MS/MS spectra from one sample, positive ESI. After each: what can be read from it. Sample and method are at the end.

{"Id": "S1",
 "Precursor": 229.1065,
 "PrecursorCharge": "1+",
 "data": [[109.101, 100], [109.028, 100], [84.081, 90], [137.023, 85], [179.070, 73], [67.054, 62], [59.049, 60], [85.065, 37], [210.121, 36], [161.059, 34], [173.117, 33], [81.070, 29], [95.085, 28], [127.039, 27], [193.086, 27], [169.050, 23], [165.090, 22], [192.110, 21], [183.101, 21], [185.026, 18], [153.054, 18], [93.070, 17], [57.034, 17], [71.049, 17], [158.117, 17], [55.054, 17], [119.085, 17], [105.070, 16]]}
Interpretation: Mass differences fit 2 H2O to 193.086, CH2O2 to 183.101, CH2O2 + H2O to 165.090, C6H10O5 to 67.054. Low-mass fragments fit 173.117 C9H17O3+, 153.054 C8H9O3+, 127.039 C6H7O3+, 119.085 C9H11+, 109.101 C8H13+, 109.028 C6H5O2+, 105.070 C8H9+, 95.085 C7H11+, 93.070 C7H9+, 85.065 C5H9O+, 84.081 C5H10N+, 81.070 C6H9+, 71.049 C4H7O+, 67.054 C5H7+, 59.049 C3H7O+, 57.034 C3H5O+, 55.054 C4H7+. Often a marker: 84.081 (lysine or pipecolate immonium); isomers are possible. Elutes at 2.8 min.

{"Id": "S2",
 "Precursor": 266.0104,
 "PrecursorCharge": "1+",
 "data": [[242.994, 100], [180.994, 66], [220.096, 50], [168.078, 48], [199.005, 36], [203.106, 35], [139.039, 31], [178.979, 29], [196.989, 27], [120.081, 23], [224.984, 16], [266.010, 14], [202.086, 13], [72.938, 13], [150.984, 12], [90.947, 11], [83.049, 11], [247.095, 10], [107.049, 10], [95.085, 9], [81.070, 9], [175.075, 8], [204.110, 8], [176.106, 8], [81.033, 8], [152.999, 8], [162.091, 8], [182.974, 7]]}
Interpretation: Likely iron adduct ion: FeC10H12NO4+. Confidence 0.82. Elutes at 2.7 min.

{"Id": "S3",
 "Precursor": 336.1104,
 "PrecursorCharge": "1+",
 "data": [[179.070, 100, "C10H11O3+"], [197.080, 71, "C10H13O4+"], [137.059, 67, "C8H9O2+"], [81.070, 49, "C6H9+"], [95.049, 41, "C6H7O+"], [121.028, 41, "C7H5O2+"], [109.065, 40, "C7H9O+"], [139.039, 32, "C7H7O3+"], [119.049, 28, "C8H7O+"], [151.075, 24, "C9H11O2+"], [107.049, 23, "C7H7O+"], [161.059, 23, "C10H9O2+"], [132.995, 17, "C4H5O3S+"], [79.054, 16, "C6H7+"], [121.064, 15, "C8H9O+"], [243.031, 15, "C10H11O5S+ (loss of C3H11NO2)"], [301.073, 14, "C13H17O6S+ (loss of H2O + NH3)"], [153.054, 14, "C8H9O3+"], [67.054, 12, "C5H7+"], [133.064, 12, "C9H9O+"], [86.060, 12], [97.028, 12, "C5H5O2+"], [135.044, 11, "C8H7O2+"], [97.065, 10, "C6H9O+"], [99.007, 10, "C4H3O3+"], [239.036, 8, "C11H11O4S+ (loss of C2H11NO3)"], [105.070, 8, "C8H9+"], [203.001, 8, "C7H7O5S+"]]}
Interpretation: Ion C13H22NO7S+, likely [M+NH4]+ of C13H18O7S; structure open. A better scan would help confirm this. Confidence 0.90. Elutes at 2.7 min.

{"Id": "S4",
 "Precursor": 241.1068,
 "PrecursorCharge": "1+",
 "data": [[114.091, 100], [181.085, 68, "C10H13O3+ (loss of C2H4O2)"], [115.075, 66, "C6H11O2+"], [117.070, 50, "C9H9+"], [163.075, 42, "C10H11O2+ (loss of C2H6O3)"], [58.065, 36], [69.070, 36, "C5H9+"], [97.065, 29, "C6H9O+"], [135.080, 27, "C9H11O+"], [81.033, 21, "C5H5O+"], [180.101, 20], [85.065, 19, "C5H9O+"], [121.064, 18, "C8H9O+"], [100.075, 18], [199.096, 17, "C10H15O4+ (loss of C2H2O)"], [195.100, 17, "C11H15O3+ (loss of CH2O2)"], [79.054, 17, "C6H7+"], [128.107, 17], [137.059, 15, "C8H9O2+"], [177.091, 15, "C11H13O2+ (loss of CH2O2 + H2O)"], [177.127, 14], [55.054, 14, "C4H7+"], [182.089, 13], [107.085, 13, "C8H11+"], [85.028, 11, "C4H5O2+"], [97.028, 11, "C5H5O2+"], [198.112, 11], [199.143, 11]]}
Interpretation: Ion C12H17O5+, likely [M+H]+ of C12H16O5; structure open. Confidence 0.88. Elutes at 2.7 min.

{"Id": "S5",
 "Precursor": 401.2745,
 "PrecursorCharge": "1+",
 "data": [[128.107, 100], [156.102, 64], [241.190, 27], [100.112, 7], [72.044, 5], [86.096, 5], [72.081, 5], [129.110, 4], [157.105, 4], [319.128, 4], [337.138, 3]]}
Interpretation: Tentative formulas, best first: C19H37N4O5+, score 0.44. Low-mass fragments fit 156.102 C8H14NO2+, 128.107 C7H14NO+, 100.112 C6H14N+, 72.044 C3H6NO+. Elutes at 2.8 min.

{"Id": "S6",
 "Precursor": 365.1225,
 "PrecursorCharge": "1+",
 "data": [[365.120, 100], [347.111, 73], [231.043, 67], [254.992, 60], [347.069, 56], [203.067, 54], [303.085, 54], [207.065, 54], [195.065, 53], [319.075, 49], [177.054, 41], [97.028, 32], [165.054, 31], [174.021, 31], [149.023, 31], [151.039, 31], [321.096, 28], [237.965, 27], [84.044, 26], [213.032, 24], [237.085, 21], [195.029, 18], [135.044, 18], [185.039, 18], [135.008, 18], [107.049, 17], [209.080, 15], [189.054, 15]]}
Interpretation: Mass differences fit H2O to 347.111. Low-mass fragments fit 107.049 C7H7O+, 97.028 C5H5O2+, 84.044 C4H6NO+. Often a marker: 84.044 (glutamate or glutamine fragment); isomers are possible. Elutes at 2.7 min.

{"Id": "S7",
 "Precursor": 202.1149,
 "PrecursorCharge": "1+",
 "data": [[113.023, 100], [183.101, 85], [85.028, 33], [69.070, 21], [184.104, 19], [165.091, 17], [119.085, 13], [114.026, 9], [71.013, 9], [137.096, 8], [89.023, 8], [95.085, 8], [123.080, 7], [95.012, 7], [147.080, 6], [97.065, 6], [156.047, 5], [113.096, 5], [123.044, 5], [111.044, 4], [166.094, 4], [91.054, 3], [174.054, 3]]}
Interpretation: Ion C10H17O4+, likely [M+H]+ of C10H16O4; structure open. The selected precursor is its M+1 isotope peak. Confidence 0.87. Elutes at 2.8 min.

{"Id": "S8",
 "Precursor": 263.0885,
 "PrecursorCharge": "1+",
 "data": [[263.088, 100, "C12H16NaO5+ precursor"], [223.093, 16], [95.085, 9, "C7H11+"], [81.070, 9, "C6H9+"], [245.226, 8], [97.028, 7, "C5H5O2+"], [159.063, 7, "C5H12NaO4+"], [221.078, 7, "C10H14NaO4+ (loss of C2H2O)"], [109.101, 6, "C8H13+"], [67.054, 5, "C5H7+"], [123.116, 5, "C9H15+"], [121.101, 4, "C9H13+"], [133.101, 3, "C10H13+"], [217.083, 3, "C11H14NaO3+ (loss of CH2O2)"], [147.117, 3], [158.060, 3], [245.076, 3], [239.059, 3], [107.085, 3, "C8H11+"], [93.070, 3, "C7H9+"], [245.089, 2], [95.049, 2, "C6H7O+"], [57.070, 2, "C4H9+"], [149.132, 2], [161.132, 2], [203.067, 2, "C10H12NaO3+ (loss of C2H4O2)"], [119.085, 2, "C9H11+"], [174.074, 2]]}
Interpretation: Ion formula probably C12H16NaO5+. Confidence 0.56. Elutes at 2.8 min.

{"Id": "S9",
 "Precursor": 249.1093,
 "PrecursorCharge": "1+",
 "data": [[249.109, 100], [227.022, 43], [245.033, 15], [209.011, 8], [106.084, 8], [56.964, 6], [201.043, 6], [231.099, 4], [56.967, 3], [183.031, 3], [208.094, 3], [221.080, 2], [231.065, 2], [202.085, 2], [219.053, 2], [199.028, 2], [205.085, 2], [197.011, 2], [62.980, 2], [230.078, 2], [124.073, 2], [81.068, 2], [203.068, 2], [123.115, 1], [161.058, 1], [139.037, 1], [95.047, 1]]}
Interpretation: Ion formula probably C12H18NaO4+. Another ion of the same compound would help confirm this. Elutes at 2.7 min.

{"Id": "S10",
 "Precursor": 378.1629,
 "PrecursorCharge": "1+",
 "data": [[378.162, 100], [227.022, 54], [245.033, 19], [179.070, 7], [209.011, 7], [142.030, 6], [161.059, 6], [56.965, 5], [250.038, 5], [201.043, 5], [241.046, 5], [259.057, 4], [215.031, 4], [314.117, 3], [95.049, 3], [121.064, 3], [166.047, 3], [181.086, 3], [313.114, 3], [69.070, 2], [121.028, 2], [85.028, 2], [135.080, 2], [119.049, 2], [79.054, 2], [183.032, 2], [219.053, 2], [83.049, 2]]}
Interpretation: Ion formula probably C16H25N3NaO6+. Another ion of the same compound would help confirm this. Elutes at 2.8 min.

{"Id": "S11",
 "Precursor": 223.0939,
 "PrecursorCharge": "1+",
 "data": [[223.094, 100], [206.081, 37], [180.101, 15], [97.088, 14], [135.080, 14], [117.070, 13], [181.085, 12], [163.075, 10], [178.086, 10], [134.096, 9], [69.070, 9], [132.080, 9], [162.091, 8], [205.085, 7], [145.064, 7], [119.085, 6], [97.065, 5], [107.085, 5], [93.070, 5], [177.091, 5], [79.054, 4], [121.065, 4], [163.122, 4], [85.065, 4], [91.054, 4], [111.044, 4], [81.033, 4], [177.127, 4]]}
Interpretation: Ion C10H16NaO4+, likely [M+Na]+ of C10H16O4; structure open. Elutes at 2.7 min.

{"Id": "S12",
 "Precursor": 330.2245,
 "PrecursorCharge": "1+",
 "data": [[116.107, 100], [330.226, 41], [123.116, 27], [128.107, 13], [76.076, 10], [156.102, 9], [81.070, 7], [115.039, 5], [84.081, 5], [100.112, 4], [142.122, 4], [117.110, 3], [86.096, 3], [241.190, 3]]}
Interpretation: Low-mass fragments fit 128.107 C7H14NO+, 123.116 C9H15+, 116.107 C6H14NO+, 115.039 C5H7O3+, 81.070 C6H9+, 76.076 C3H10NO+. Elutes at 2.7 min.

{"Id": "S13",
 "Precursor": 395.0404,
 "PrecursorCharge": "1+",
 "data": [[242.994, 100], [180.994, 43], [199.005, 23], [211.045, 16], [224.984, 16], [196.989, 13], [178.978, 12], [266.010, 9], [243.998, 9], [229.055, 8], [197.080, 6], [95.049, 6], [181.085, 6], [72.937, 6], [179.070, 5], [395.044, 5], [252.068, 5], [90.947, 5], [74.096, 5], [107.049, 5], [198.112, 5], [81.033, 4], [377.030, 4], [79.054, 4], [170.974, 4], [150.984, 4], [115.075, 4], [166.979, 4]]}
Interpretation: Likely iron adduct ion: FeC16H19O8+. Confidence 0.52. Elutes at 2.7 min.

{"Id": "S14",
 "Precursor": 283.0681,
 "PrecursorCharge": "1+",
 "data": [[283.068, 100, "C13H12N2NaO4+ precursor"], [168.042, 42, "C9H7NNaO+"], [239.078, 13, "C12H12N2NaO2+ (loss of CO2)"], [138.016, 10, "C4H5NNaO3+"], [69.070, 8, "C5H9+"], [83.085, 8], [81.070, 7, "C6H9+"], [71.085, 7], [57.070, 7], [265.105, 7], [97.101, 7], [95.085, 6], [135.116, 5], [121.064, 5, "C8H9O+"], [247.241, 5], [85.101, 4], [182.081, 4], [121.101, 4], [149.132, 4], [96.005, 4, "C2H3NNaO2+"], [107.085, 4], [265.251, 4], [109.101, 3], [220.096, 3], [97.065, 3, "C6H9O+"], [70.065, 3, "C4H8N+"], [67.054, 3, "C5H7+"], [55.054, 3, "C4H7+"]]}
Interpretation: Ion formula probably C13H12N2NaO4+. Confidence 0.56. Elutes at 2.8 min.

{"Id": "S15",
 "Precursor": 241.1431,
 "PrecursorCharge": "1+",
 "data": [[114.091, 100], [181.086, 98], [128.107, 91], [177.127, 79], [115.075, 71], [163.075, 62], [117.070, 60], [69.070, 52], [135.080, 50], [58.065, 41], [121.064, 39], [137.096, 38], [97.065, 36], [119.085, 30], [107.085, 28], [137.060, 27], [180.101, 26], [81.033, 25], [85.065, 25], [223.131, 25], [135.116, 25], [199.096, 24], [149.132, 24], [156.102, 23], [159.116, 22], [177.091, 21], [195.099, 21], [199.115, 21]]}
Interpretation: Mass differences fit H2O to 223.131, C3H6 to 199.096, CH2O2 + H2O to 177.127. Low-mass fragments fit 149.132 C11H17+, 137.096 C9H13O+, 137.060 C8H9O2+, 135.116 C10H15+, 135.080 C9H11O+, 121.064 C8H9O+, 119.085 C9H11+, 115.075 C6H11O2+, 107.085 C8H11+, 97.065 C6H9O+, 85.065 C5H9O+, 81.033 C5H5O+, 69.070 C5H9+, 58.065 C3H8N+. Elutes at 2.8 min.

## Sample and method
Sample origin: Alternaria
Instrument: Q Exactive
Run details: time: 3 weeks; material: fungal culture extract; method: C18 reverse phase, positive ESI, Q Exactive; extract: ethyl acetate
Dataset: Chemical and Genetic Fungal Diversity
